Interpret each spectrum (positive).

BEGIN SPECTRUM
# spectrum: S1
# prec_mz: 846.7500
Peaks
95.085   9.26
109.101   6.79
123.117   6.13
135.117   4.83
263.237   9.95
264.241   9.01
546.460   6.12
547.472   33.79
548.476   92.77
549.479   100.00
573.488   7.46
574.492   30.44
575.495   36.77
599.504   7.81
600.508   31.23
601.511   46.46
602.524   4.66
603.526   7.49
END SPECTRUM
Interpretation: Best ion formula, uncertain: C53H98NO6+. The selected precursor is its M+2 isotope peak. Retention time: 26.8 min.

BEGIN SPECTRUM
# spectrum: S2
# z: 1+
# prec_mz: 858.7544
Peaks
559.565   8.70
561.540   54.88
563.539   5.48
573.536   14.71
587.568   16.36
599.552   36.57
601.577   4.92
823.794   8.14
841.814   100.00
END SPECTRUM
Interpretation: Best ion formula, uncertain: C54H100NO6+. This scan alone may not settle the call. Retention time: 27.1 min.

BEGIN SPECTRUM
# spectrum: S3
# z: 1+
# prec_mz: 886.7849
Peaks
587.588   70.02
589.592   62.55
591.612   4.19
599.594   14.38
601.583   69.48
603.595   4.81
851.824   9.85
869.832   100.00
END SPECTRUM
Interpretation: Best ion formula, uncertain: C56H104NO6+. Retention time: 27.6 min.

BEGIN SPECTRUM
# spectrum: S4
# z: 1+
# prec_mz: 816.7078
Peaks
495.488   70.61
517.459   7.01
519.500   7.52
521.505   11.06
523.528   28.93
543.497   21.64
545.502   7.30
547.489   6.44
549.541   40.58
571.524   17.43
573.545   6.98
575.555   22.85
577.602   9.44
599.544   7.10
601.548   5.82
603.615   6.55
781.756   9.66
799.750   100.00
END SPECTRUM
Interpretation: Best ion formula, uncertain: C51H94NO6+. Retention time: 26.6 min.

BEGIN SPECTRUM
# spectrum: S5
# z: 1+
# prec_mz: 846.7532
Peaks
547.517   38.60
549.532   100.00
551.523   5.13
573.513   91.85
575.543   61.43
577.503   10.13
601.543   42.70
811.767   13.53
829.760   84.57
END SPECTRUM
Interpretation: Best ion formula, uncertain: C53H100NO6+. Retention time: 27.4 min.

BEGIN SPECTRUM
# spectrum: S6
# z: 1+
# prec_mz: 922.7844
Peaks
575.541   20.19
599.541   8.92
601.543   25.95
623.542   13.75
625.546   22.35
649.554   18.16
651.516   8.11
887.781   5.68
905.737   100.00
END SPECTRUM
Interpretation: Best ion formula, uncertain: C59H104NO6+. Retention time: 27.2 min.

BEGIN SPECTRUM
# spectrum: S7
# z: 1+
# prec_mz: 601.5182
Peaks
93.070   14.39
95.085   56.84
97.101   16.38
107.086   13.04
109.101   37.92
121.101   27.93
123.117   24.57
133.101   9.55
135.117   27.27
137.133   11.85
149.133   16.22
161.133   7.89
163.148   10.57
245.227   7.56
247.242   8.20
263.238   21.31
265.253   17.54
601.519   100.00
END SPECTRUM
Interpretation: Best ion formula, uncertain: C39H69O4+. Retention time: 27.3 min.
Peaks:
  601.519 = C39H69O4+ precursor
  265.253 = C18H33O+
  263.238 = C18H31O+
  247.242 = C18H31+
  245.227 = C18H29+
  163.148 = C12H19+
  161.133 = C12H17+
  149.133 = C11H17+
  137.133 = C10H17+
  135.117 = C10H15+
  133.101 = C10H13+
  123.117 = C9H15+
  121.101 = C9H13+
  109.101 = C8H13+
  107.086 = C8H11+
  97.101 = C7H13+
  95.085 = C7H11+
  93.070 = C7H9+

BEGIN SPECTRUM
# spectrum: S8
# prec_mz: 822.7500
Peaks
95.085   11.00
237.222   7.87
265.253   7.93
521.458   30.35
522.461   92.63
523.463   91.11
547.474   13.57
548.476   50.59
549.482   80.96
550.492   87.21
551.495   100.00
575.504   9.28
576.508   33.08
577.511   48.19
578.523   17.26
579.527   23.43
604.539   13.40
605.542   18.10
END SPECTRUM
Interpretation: Best ion formula, uncertain: C51H100NO6+. This scan alone may not settle the call. Retention time: 27.2 min.

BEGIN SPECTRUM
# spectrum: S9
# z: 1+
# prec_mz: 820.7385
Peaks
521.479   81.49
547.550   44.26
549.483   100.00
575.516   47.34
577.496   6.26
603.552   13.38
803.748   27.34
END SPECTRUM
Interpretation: Best ion formula, uncertain: C51H98NO6+. This scan alone may not settle the call. Retention time: 27.2 min.

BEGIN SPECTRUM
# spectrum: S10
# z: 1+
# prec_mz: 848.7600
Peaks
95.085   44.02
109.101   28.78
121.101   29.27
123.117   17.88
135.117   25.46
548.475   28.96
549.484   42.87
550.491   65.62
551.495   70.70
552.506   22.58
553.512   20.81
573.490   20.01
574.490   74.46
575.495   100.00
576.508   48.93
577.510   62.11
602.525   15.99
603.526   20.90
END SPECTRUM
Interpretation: The ion is C53H100NO6+. The selected precursor is its M+2 isotope peak. Retention time: 27.4 min.

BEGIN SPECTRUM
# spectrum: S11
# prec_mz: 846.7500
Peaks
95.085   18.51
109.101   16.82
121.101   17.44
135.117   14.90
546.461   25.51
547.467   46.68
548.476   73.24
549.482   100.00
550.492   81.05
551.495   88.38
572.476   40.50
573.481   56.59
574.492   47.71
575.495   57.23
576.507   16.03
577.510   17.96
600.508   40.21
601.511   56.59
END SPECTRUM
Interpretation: The ion is C53H98NO6+. The selected precursor is its M+2 isotope peak. Retention time: 26.9 min.

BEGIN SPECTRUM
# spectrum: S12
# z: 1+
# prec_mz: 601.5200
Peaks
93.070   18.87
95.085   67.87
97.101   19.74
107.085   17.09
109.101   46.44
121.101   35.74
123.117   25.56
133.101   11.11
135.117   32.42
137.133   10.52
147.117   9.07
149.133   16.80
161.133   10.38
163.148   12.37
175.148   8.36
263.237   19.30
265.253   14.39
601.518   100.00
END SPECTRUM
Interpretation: Ion C39H69O4+, likely [M+H-H2O]+ of C39H70O5; structure open. Retention time: 27.5 min.
Peaks:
  601.518 = C39H69O4+ precursor
  265.253 = C18H33O+
  263.237 = C18H31O+
  175.148 = C13H19+
  163.148 = C12H19+
  161.133 = C12H17+
  149.133 = C11H17+
  147.117 = C11H15+
  137.133 = C10H17+
  135.117 = C10H15+
  133.101 = C10H13+
  123.117 = C9H15+
  121.101 = C9H13+
  109.101 = C8H13+
  107.085 = C8H11+
  97.101 = C7H13+
  95.085 = C7H11+
  93.070 = C7H9+

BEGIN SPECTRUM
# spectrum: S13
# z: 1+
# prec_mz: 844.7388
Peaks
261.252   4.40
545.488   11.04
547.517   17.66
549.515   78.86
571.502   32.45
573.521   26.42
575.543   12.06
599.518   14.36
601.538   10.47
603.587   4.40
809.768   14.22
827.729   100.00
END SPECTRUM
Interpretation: Best ion formula, uncertain: C53H98NO6+. Retention time: 27.0 min.

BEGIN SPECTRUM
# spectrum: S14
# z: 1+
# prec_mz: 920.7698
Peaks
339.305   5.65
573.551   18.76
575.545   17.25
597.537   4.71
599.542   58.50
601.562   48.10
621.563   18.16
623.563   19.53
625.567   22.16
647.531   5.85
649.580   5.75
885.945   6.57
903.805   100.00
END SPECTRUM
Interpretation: Best ion formula, uncertain: C59H102NO6+. Class: Glycerolipids. Retention time: 26.9 min.
Peaks:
  621.563 = C43H73O2+
  599.542 = C40H71O3+
  597.537 = C44H69+
  575.545 = C41H69N+•
  339.305 = C25H39+

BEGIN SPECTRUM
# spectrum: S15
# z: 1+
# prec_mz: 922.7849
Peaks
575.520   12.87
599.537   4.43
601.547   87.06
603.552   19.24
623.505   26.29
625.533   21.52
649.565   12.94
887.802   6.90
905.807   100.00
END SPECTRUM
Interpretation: The ion is C59H104NO6+. Retention time: 27.3 min.

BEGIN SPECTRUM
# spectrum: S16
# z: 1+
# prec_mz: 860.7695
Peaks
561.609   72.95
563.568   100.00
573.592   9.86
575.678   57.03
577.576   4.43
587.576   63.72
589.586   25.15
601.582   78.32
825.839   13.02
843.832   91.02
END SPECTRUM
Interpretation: Best ion formula, uncertain: C54H102NO6+. Retention time: 27.5 min.

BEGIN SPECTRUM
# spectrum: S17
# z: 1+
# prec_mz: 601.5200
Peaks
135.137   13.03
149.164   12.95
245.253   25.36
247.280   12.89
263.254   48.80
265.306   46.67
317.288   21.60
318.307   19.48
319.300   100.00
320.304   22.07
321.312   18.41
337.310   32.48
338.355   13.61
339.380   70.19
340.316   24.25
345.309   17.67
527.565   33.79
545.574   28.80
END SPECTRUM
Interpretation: Best ion formula, uncertain: C39H69O4+. Retention time: 27.5 min.

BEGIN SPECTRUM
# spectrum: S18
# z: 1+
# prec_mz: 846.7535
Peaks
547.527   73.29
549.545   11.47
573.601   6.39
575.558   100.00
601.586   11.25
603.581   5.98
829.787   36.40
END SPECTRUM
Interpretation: The ion is C53H100NO6+. This scan alone may not settle the call. Retention time: 27.2 min.

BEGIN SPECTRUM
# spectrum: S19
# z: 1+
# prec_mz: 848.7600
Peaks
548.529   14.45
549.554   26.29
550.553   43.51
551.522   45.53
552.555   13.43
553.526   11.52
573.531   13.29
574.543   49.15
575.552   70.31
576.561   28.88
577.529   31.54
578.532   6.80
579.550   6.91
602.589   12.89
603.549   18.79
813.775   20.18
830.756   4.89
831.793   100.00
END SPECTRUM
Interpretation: Best ion formula, uncertain: C53H100NO6+. The selected precursor is its M+2 isotope peak. Retention time: 27.4 min.

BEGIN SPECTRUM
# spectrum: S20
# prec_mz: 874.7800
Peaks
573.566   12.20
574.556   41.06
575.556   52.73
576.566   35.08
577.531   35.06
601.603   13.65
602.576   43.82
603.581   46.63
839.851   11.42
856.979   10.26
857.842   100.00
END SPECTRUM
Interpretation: Best ion formula, uncertain: C55H102NO6+. The selected precursor is its M+2 isotope peak. Retention time: 27.3 min.

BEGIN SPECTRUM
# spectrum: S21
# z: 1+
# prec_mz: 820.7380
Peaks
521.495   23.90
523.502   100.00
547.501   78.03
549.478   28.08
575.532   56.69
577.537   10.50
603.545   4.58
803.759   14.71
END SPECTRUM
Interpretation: The ion is C51H98NO6+. This scan alone may not settle the call. Retention time: 27.4 min.

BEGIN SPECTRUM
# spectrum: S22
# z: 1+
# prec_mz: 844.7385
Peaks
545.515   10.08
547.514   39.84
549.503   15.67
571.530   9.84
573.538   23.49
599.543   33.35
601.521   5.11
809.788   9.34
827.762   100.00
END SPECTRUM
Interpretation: Best ion formula, uncertain: C53H98NO6+. Some main peaks are unassigned, so the spectrum may be mixed. Retention time: 26.9 min.

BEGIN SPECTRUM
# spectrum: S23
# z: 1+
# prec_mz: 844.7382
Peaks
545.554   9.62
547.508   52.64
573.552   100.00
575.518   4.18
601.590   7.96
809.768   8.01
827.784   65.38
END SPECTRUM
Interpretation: Best ion formula, uncertain: C53H98NO6+. This scan alone may not settle the call. Retention time: 26.7 min.

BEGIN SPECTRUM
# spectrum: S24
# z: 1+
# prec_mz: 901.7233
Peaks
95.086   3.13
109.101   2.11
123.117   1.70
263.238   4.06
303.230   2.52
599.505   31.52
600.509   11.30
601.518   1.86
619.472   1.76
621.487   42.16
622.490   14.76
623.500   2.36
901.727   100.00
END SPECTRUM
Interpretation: Best ion formula, uncertain: C57H98NaO6+. Retention time: 26.9 min.
Peaks:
  901.727 = C57H98NaO6+ precursor
  623.500 = C39H68NaO4+
  599.505 = C39H67O4+
  303.230 = C18H32NaO2+
  263.238 = C18H31O+
  123.117 = C9H15+
  109.101 = C8H13+
  95.086 = C7H11+

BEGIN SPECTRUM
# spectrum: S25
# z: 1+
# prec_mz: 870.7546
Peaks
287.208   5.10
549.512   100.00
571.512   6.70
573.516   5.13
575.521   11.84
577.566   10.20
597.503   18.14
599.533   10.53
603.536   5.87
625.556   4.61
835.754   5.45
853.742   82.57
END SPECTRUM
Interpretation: Best ion formula, uncertain: C55H100NO6+. Retention time: 27.2 min.

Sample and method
Mass spectrometer: LTQ Velos ETD
Sample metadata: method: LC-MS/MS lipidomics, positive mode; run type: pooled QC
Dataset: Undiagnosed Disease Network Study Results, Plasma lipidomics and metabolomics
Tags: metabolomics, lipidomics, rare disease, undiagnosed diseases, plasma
